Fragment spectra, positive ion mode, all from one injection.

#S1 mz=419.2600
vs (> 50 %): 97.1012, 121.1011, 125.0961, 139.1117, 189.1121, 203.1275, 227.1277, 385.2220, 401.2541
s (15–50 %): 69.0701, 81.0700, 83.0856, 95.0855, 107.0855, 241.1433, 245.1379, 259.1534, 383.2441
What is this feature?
Small ions: 139.1117 C9H15O+, 125.0961 C8H13O+, 121.1011 C9H13+, 107.0855 C8H11+, 97.1012 C7H13+, 95.0855 C7H11+, 83.0856 C6H11+, 81.0700 C6H9+, 69.0701 C5H9+. It comes off at 3.3 min.

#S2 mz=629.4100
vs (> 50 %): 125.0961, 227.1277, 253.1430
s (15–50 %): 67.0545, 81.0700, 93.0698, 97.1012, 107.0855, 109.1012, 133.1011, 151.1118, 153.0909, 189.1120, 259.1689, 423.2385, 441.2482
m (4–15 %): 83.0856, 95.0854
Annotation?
Small ions: 151.1118 C10H15O+, 133.1011 C10H13+, 125.0961 C8H13O+, 109.1012 C8H13+, 107.0855 C8H11+, 97.1012 C7H13+, 95.0854 C7H11+, 93.0698 C7H9+, 83.0856 C6H11+, 81.0700 C6H9+, 67.0545 C5H7+. It comes off at 4.0 min.

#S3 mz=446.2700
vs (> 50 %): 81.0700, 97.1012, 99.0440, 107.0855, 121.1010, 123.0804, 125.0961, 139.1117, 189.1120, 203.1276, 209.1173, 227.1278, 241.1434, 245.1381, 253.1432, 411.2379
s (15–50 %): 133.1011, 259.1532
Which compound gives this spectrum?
Small ions: 139.1117 C9H15O+, 133.1011 C10H13+, 125.0961 C8H13O+, 123.0804 C8H11O+, 121.1010 C9H13+, 107.0855 C8H11+, 99.0440 C5H7O2+, 97.1012 C7H13+, 81.0700 C6H9+. It comes off at 3.3 min.

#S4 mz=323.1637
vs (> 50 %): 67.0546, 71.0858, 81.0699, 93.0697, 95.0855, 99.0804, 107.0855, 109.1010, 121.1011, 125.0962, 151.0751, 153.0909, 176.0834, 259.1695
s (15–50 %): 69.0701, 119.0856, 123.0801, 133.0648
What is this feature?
Formula candidates: C21H23O3+, score 0.90. Under C21H23O3+: assigned ions: 153.0909 C9H13O2+, 151.0751 C9H11O2+, 133.0648 C9H9O+, 125.0962 C8H13O+, 123.0801 C8H11O+, 121.1011 C9H13+, 119.0856 C9H11+, 109.1010 C8H13+, 107.0855 C8H11+, 99.0804 C6H11O+, 95.0855 C7H11+, 93.0697 C7H9+, 81.0699 C6H9+, 71.0858 C5H11+, 69.0701 C5H9+, 67.0546 C5H7+. It comes off at 4.0 min.

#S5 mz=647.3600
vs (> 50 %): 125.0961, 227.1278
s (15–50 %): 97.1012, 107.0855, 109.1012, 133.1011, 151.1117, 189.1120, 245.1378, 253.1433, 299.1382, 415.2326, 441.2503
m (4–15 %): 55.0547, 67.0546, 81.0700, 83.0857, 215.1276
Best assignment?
Small ions: 151.1117 C10H15O+, 133.1011 C10H13+, 125.0961 C8H13O+, 109.1012 C8H13+, 107.0855 C8H11+, 97.1012 C7H13+, 83.0857 C6H11+, 81.0700 C6H9+, 67.0546 C5H7+, 55.0547 C4H7+. It comes off at 3.7 min.

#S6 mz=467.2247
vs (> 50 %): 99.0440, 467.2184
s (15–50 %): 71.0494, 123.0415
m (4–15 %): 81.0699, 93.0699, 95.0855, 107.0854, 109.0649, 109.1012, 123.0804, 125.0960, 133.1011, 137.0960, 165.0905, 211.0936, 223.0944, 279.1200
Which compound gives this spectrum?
Small ions: 137.0960 C9H13O+, 133.1011 C10H13+, 125.0960 C8H13O+, 123.0804 C8H11O+, 109.1012 C8H13+, 109.0649 C7H9O+, 107.0854 C8H11+, 99.0440 C5H7O2+, 95.0855 C7H11+, 93.0699 C7H9+, 81.0699 C6H9+, 71.0494 C4H7O+. Formula candidates: C22H36NaO9+, score 0.25. It comes off at 3.3 min.

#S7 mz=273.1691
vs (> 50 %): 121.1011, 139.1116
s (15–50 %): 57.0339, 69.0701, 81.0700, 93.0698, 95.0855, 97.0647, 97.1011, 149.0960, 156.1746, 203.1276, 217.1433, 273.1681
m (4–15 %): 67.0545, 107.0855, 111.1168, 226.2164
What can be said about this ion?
Ion C14H25O5+, likely [M+H]+ of C14H24O5; structure open. Estimated probability 0.80. It comes off at 3.0 min.
Fragment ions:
- 57.0339 C3H5O+
- 67.0545 C5H7+
- 69.0701 C5H9+
- 81.0700 C6H9+
- 93.0698 C7H9+
- 95.0855 C7H11+
- 97.0647 C6H9O+
- 97.1011 C7H13+
- 107.0855 C8H11+
- 111.1168 C8H15+
- 121.1011 C9H13+
- 139.1116 C9H15O+
- 149.0960 C10H13O+
- 203.1276 C10H19O4+ loss of C4H6O
- 217.1433 C11H21O4+ loss of C3H4O
- 273.1681 C14H25O5+ (precursor)

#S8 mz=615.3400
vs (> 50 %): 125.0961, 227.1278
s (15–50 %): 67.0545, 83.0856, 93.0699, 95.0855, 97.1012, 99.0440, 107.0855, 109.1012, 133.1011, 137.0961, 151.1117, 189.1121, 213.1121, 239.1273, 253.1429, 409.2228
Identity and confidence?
Small ions: 151.1117 C10H15O+, 137.0961 C9H13O+, 133.1011 C10H13+, 125.0961 C8H13O+, 109.1012 C8H13+, 107.0855 C8H11+, 99.0440 C5H7O2+, 97.1012 C7H13+, 95.0855 C7H11+, 93.0699 C7H9+, 83.0856 C6H11+, 67.0545 C5H7+. It comes off at 3.9 min.

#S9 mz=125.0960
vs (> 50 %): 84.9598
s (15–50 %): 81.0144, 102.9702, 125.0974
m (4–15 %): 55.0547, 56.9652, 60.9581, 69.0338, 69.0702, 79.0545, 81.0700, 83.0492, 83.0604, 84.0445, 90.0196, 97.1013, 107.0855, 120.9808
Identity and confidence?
Ion formula C8H13O+; adduct and structure open. May be an in-source fragment. Much of the strong signal is not assigned to this ion. It comes off at 3.7 min.

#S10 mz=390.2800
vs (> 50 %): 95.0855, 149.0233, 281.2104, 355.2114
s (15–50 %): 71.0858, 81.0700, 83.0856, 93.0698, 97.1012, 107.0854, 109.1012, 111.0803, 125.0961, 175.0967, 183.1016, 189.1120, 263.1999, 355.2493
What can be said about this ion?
Small ions: 125.0961 C8H13O+, 111.0803 C7H11O+, 109.1012 C8H13+, 107.0854 C8H11+, 97.1012 C7H13+, 95.0855 C7H11+, 93.0698 C7H9+, 83.0856 C6H11+, 81.0700 C6H9+, 71.0858 C5H11+. It comes off at 3.7 min.

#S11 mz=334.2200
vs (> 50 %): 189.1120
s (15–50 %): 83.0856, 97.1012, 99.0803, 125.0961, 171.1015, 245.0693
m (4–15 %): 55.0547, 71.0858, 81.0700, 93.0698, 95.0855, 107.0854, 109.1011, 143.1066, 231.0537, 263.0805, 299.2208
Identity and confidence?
Ion C16H32NO6+, likely [M+NH4]+ of C16H28O6; structure open. Estimated probability 0.88. It comes off at 3.7 min.
Chance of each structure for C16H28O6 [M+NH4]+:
- 9-(hexanoyloxymethoxy)-9-oxononanoic acid, CCCCCC(=O)OCOC(=O)CCCCCCCC(=O)O (29%)
- other (71%)
Fragment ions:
- 55.0547 C4H7+
- 71.0858 C5H11+
- 81.0700 C6H9+
- 83.0856 C6H11+
- 93.0698 C7H9+
- 95.0855 C7H11+
- 97.1012 C7H13+
- 99.0803 C6H11O+
- 107.0854 C8H11+
- 109.1011 C8H13+
- 125.0961 C8H13O+
- 143.1066 C8H15O2+
- 171.1015 C9H15O3+
- 189.1120 C9H17O4+

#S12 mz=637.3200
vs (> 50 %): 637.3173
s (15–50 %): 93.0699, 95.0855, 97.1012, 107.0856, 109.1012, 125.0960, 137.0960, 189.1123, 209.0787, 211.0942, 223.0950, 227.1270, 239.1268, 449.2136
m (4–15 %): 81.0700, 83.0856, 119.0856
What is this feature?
Small ions: 137.0960 C9H13O+, 125.0960 C8H13O+, 119.0856 C9H11+, 109.1012 C8H13+, 107.0856 C8H11+, 97.1012 C7H13+, 95.0855 C7H11+, 93.0699 C7H9+, 83.0856 C6H11+, 81.0700 C6H9+. It comes off at 3.9 min.

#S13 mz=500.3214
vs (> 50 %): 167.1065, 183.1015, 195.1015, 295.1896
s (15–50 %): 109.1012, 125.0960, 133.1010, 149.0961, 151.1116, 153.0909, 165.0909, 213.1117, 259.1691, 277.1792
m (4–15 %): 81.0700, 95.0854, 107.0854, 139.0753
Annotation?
Ion C26H46NO8+, likely [M+NH4]+ of C26H42O8; structure open. This scan alone may not settle the call. Estimated probability 0.89. It comes off at 3.8 min.
Fragment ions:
- 81.0700 C6H9+
- 95.0854 C7H11+
- 107.0854 C8H11+
- 109.1012 C8H13+
- 125.0960 C8H13O+
- 133.1010 C10H13+
- 139.0753 C8H11O2+
- 149.0961 C10H13O+
- 151.1116 C10H15O+
- 153.0909 C9H13O2+
- 165.0909 C10H13O2+
- 167.1065 C10H15O2+
- 183.1015 C10H15O3+
- 195.1015 C11H15O3+
- 213.1117 C11H17O4+
- 259.1691 C17H23O2+
- 277.1792 C17H25O3+
- 295.1896 C17H27O4+

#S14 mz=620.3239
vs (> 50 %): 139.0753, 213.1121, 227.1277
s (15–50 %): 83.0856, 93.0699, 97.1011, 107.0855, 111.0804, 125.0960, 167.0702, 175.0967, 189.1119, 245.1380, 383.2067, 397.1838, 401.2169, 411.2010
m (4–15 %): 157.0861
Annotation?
Ion formula probably C29H50NO13+. It comes off at 3.4 min.
Fragment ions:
- 83.0856 C6H11+
- 93.0699 C7H9+
- 97.1011 C7H13+
- 107.0855 C8H11+
- 111.0804 C7H11O+
- 125.0960 C8H13O+
- 139.0753 C8H11O2+
- 157.0861 C8H13O3+
- 167.0702 C9H11O3+
- 175.0967 C8H15O4+
- 189.1119 C9H17O4+
- 213.1121 C11H17O4+
- 227.1277 C12H19O4+
- 245.1380 C12H21O5+
- 383.2067 C20H31O7+
- 397.1838 C20H29O8+
- 401.2169 C20H33O8+
- 411.2010 C21H31O8+

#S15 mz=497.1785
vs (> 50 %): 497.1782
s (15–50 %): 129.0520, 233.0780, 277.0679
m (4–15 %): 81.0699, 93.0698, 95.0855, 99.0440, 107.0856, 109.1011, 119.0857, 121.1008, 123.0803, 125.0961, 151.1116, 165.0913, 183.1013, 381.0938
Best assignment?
Ion C25H30NaO9+, likely [M+Na]+ of C25H30O9; structure open. This scan alone may not settle the call. Estimated probability 0.83. It comes off at 3.8 min.
Fragment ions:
- 81.0699 C6H9+
- 93.0698 C7H9+
- 95.0855 C7H11+
- 99.0440 C5H7O2+
- 107.0856 C8H11+
- 109.1011 C8H13+
- 119.0857 C9H11+
- 121.1008 C9H13+
- 123.0803 C8H11O+
- 125.0961 C8H13O+
- 129.0520 C4H10NaO3+
- 151.1116 C10H15O+
- 165.0913 C10H13O2+
- 183.1013 C10H15O3+
- 233.0780 C11H14NaO4+
- 277.0679 C12H14NaO6+
- 381.0938 C19H18NaO7+
- 497.1782 C25H30NaO9+ (precursor)

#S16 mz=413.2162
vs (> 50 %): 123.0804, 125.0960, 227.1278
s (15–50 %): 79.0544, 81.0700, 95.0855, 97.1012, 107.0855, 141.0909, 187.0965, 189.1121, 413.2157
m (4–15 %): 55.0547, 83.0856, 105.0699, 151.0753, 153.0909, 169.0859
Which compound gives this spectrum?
Formula candidates: C21H33O8+, score 0.84. If right, neutral C21H32O8, [M+H]+. Under C21H33O8+: assigned ions: 227.1278 C12H19O4+, 189.1121 C9H17O4+, 187.0965 C9H15O4+, 169.0859 C9H13O3+, 153.0909 C9H13O2+, 151.0753 C9H11O2+, 141.0909 C8H13O2+, 125.0960 C8H13O+, 123.0804 C8H11O+, 107.0855 C8H11+, 105.0699 C8H9+, 97.1012 C7H13+, 95.0855 C7H11+, 83.0856 C6H11+, 81.0700 C6H9+, 79.0544 C6H7+, 55.0547 C4H7+. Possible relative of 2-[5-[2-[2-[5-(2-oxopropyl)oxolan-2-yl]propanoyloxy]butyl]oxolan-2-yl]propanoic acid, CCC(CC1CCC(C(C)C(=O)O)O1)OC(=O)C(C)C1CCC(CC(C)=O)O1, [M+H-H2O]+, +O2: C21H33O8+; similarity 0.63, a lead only. It comes off at 3.1 min.

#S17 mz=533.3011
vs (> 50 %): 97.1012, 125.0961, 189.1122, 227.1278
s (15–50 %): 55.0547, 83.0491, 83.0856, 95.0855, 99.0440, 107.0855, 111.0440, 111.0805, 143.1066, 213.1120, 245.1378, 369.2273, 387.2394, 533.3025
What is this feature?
Small ions: 143.1066 C8H15O2+, 125.0961 C8H13O+, 111.0805 C7H11O+, 111.0440 C6H7O2+, 107.0855 C8H11+, 99.0440 C5H7O2+, 97.1012 C7H13+, 95.0855 C7H11+, 83.0856 C6H11+, 83.0491 C5H7O+, 55.0547 C4H7+. Formula candidates: C32H41N2O5+, score 0.37. It comes off at 3.4 min.

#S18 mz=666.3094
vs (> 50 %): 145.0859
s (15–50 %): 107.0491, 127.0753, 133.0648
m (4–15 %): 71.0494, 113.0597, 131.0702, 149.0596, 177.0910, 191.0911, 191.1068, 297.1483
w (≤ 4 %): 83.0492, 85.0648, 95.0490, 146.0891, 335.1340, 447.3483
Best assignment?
Small ions: 145.0859 C7H13O3+, 131.0702 C6H11O3+, 127.0753 C7H11O2+, 113.0597 C6H9O2+, 107.0491 C7H7O+, 71.0494 C4H7O+. Formula candidates: C26H53NO16P+, score 0.18. It comes off at 3.0 min.

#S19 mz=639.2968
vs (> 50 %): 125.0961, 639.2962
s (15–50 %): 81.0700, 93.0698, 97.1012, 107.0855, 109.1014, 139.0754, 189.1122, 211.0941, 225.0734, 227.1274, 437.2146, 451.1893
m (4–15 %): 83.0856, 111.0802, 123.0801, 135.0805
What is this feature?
Small ions: 135.0805 C9H11O+, 125.0961 C8H13O+, 111.0802 C7H11O+, 109.1014 C8H13+, 107.0855 C8H11+, 97.1012 C7H13+, 93.0698 C7H9+, 83.0856 C6H11+, 81.0700 C6H9+. Formula candidates: C34H48NaO8S+, score 0.08. It comes off at 3.5 min.

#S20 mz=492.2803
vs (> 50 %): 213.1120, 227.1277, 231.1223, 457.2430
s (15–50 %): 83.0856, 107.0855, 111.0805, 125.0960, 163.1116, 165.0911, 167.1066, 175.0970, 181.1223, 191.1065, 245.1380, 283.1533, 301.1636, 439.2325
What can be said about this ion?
Ion formula probably C23H42NO10+. It comes off at 3.1 min.
Fragment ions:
- 83.0856 C6H11+
- 107.0855 C8H11+
- 111.0805 C7H11O+
- 125.0960 C8H13O+
- 163.1116 C11H15O+
- 165.0911 C10H13O2+
- 167.1066 C10H15O2+
- 175.0970 C8H15O4+
- 181.1223 C11H17O2+
- 191.1065 C12H15O2+
- 213.1120 C11H17O4+
- 227.1277 C12H19O4+
- 231.1223 C11H19O5+
- 245.1380 C12H21O5+
- 283.1533 C15H23O5+
- 301.1636 C15H25O6+
- 439.2325 C23H35O8+ loss of 2 H2O + NH3
- 457.2430 C23H37O9+ loss of H2O + NH3

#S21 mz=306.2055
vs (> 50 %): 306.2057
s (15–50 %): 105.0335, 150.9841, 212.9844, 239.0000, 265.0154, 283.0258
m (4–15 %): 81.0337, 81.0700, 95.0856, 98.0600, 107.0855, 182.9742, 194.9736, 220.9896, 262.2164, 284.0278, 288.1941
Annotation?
Ion formula probably C18H28NO3+. It comes off at 4.0 min.

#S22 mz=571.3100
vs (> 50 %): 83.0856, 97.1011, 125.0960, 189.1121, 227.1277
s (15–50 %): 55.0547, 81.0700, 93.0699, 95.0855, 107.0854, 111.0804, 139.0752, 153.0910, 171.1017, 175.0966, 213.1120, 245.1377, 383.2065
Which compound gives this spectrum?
Ion C29H47O11+, likely [M+H]+ of C29H46O11; structure open. Estimated probability 0.75. It comes off at 3.7 min.
Fragment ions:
- 55.0547 C4H7+
- 81.0700 C6H9+
- 83.0856 C6H11+
- 93.0699 C7H9+
- 95.0855 C7H11+
- 97.1011 C7H13+
- 107.0854 C8H11+
- 111.0804 C7H11O+
- 125.0960 C8H13O+
- 139.0752 C8H11O2+
- 153.0910 C9H13O2+
- 171.1017 C9H15O3+
- 175.0966 C8H15O4+
- 189.1121 C9H17O4+
- 213.1120 C11H17O4+
- 227.1277 C12H19O4+
- 245.1377 C12H21O5+
- 383.2065 C20H31O7+

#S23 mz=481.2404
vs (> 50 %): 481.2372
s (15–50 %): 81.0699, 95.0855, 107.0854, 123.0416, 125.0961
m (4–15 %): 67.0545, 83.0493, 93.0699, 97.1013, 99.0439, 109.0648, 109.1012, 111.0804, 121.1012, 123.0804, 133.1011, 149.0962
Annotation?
Small ions: 149.0962 C10H13O+, 133.1011 C10H13+, 125.0961 C8H13O+, 123.0804 C8H11O+, 121.1012 C9H13+, 111.0804 C7H11O+, 109.1012 C8H13+, 109.0648 C7H9O+, 107.0854 C8H11+, 99.0439 C5H7O2+, 97.1013 C7H13+, 95.0855 C7H11+, 93.0699 C7H9+, 83.0493 C5H7O+, 81.0699 C6H9+, 67.0545 C5H7+. Formula candidates: C23H38NaO9+, score 0.29. It comes off at 3.5 min.

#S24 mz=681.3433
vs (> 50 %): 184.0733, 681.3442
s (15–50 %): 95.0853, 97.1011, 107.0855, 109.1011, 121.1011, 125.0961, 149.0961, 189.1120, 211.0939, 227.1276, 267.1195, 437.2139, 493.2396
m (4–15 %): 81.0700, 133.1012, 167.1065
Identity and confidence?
Small ions: 149.0961 C10H13O+, 133.1012 C10H13+, 125.0961 C8H13O+, 121.1011 C9H13+, 109.1011 C8H13+, 107.0855 C8H11+, 97.1011 C7H13+, 95.0853 C7H11+, 81.0700 C6H9+. It comes off at 3.9 min.

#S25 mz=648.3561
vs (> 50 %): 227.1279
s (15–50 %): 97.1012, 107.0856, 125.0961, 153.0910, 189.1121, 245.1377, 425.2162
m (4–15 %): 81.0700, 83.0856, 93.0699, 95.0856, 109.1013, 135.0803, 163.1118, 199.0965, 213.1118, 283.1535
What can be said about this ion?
Small ions: 163.1118 C11H15O+, 135.0803 C9H11O+, 125.0961 C8H13O+, 109.1013 C8H13+, 107.0856 C8H11+, 97.1012 C7H13+, 95.0856 C7H11+, 93.0699 C7H9+, 83.0856 C6H11+, 81.0700 C6H9+. Formula candidates: C31H54NO13+, score 0.17. It comes off at 3.6 min.

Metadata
Source given for the study: environmental samples
Acquired on: Q Exactive
Preparation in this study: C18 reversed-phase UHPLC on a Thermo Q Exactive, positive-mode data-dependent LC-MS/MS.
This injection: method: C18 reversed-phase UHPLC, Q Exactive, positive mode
Data set: EMP 500 Metabolomics
MassIVE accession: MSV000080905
